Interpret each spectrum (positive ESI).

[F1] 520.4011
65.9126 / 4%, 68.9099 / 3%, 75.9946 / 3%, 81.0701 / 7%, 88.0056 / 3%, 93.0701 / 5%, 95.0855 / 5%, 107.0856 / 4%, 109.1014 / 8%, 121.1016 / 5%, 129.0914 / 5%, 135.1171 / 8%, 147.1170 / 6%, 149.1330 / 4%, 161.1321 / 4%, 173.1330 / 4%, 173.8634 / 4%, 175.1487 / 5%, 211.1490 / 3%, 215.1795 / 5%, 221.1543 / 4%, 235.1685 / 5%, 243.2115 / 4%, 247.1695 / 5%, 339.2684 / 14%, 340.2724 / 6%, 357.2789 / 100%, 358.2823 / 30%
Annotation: Ion formula probably C31H54NO5+. Retention time: 6.8 min.
Ranked candidates for C31H50O5 [M+NH4]+: 0.07 CC(CCC(=O)O)C1CCC2C3CCC4CC(OC(=O)C5CCCCC5)CCC4(C)C3CC(O)C12C (in silico) | 0.05 CC(CCC(=O)O)C1CCC2C3C(O)CC4CC(OC(=O)C5CCCCC5)CCC4(C)C3CCC12C (in silico) | 0.88 not listed
Peaks: m/z 81.0701 C6H9+ | m/z 93.0701 C7H9+ | m/z 95.0855 C7H11+ | m/z 109.1014 C8H13+ | m/z 121.1016 C9H13+ | m/z 129.0914 C7H13O2+ | m/z 135.1171 C10H15+ | m/z 147.1170 C11H15+ | m/z 149.1330 C11H17+ | m/z 175.1487 C13H19+ | m/z 215.1795 C16H23+ | m/z 243.2115 C18H27+ | m/z 247.1695 C16H23O2+ | m/z 357.2789 C24H37O2+

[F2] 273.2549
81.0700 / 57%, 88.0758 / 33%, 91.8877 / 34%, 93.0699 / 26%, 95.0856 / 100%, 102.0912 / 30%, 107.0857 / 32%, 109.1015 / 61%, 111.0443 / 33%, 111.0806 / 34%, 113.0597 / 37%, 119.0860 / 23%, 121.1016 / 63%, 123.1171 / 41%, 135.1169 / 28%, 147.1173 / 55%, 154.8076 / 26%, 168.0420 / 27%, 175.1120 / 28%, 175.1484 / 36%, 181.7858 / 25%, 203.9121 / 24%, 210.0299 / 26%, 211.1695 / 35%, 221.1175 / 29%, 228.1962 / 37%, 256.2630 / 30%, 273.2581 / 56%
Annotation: Losses from the precursor: C2H7N to 228.1962. Small ions: 123.1171 C9H15+, 109.1015 C8H13+, 102.0912 C5H12NO+, 95.0856 C7H11+, 88.0758 C4H10NO+, 81.0700 C6H9+. Retention time: 6.8 min.

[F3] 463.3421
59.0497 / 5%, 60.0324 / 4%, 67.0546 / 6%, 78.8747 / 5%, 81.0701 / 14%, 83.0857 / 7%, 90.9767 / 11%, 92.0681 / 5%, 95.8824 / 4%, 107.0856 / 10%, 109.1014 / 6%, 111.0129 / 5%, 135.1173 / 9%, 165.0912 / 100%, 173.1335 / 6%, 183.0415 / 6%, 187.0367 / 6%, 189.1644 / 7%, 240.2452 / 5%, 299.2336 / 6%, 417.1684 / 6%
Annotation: Ion formula probably C28H47O5+. Retention time: 6.2 min.
Peaks: m/z 59.0497 C3H7O+ | m/z 67.0546 C5H7+ | m/z 81.0701 C6H9+ | m/z 83.0857 C6H11+ | m/z 107.0856 C8H11+ | m/z 109.1014 C8H13+ | m/z 135.1173 C10H15+ | m/z 165.0912 C10H13O2+ | m/z 173.1335 C13H17+ | m/z 189.1644 C14H21+

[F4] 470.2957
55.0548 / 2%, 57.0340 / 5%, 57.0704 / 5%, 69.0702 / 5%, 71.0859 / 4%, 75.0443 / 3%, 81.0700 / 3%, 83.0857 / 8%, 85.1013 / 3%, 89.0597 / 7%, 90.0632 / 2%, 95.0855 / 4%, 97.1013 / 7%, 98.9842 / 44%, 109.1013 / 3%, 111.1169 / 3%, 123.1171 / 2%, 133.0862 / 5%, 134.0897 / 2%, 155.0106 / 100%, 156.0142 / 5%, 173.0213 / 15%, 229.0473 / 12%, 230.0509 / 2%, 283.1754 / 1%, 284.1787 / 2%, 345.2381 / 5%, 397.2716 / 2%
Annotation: Likely the lipid LPG O-16:1 (C22H45O8P, [M+H]+). The selected precursor is its M+1 isotope peak. Retention time: 6.0 min.
